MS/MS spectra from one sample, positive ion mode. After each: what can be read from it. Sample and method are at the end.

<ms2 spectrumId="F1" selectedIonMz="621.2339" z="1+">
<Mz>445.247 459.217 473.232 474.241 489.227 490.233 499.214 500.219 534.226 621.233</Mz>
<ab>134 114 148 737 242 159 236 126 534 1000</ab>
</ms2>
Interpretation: Tentative composition C35H33N4O7+. A better scan would help confirm this. RT 11.1 min.

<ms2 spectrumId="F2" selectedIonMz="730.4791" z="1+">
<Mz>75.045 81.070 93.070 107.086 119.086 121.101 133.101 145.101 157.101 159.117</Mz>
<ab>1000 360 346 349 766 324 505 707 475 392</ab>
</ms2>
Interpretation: Fragments with one fitting formula: 159.117 C12H15+, 157.101 C12H13+, 145.101 C11H13+, 133.101 C10H13+, 121.101 C9H13+, 119.086 C9H11+, 107.086 C8H11+, 93.070 C7H9+, 81.070 C6H9+, 75.045 C3H7O2+. Candidate ion formulas, none certain: C42H69NO7P+ 0.34. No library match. RT 11.2 min.

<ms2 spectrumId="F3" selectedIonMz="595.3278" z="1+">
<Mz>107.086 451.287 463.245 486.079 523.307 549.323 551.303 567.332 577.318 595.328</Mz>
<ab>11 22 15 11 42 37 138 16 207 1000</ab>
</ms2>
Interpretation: Likely formula C36H42N4O4 ([M+H]+, ion C36H43N4O4+). Class: Tetrapyrroles and derivatives. (p = 0.87). RT 11.1 min.
Peak formulas, by exact mass: m/z 107.086 C8H11+ | m/z 451.287 C30H35N4+ | m/z 523.307 C33H39N4O2+ | m/z 549.323 C35H41N4O2+ | m/z 551.303 C34H39N4O3+ | m/z 567.332 C35H43N4O3+ | m/z 577.318 C36H41N4O3+ | m/z 595.328 C36H43N4O4+ precursor
Structure candidates for C36H42N4O4 [M+H]+, most likely first: CCCC1=C(C)c2cc3[nH]c(c(C)c4nc(c5c6[nH]c(cc1n2)c(CC)c6C(O)=C5)C(CCC(=O)O)C4C)c(C)c3C(C)O (0.07) | CCC1=C(C)c2cc3[nH]c(c(C)c4nc(c5c6[nH]c(cc1n2)c(CC)c6C(=O)C5)C(CCC(=O)OC)C4C)c(C)c3C(C)O (0.03) | none of these (0.90)

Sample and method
Source given for the study: environmental samples
Instrument: Q Exactive
Preparation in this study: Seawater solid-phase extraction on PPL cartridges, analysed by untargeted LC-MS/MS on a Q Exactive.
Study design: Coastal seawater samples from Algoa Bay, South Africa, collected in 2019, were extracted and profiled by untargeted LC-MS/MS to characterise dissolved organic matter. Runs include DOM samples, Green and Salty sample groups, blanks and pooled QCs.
Extract: PPL solid-phase extraction
Material: coastal sea water DOM
Project: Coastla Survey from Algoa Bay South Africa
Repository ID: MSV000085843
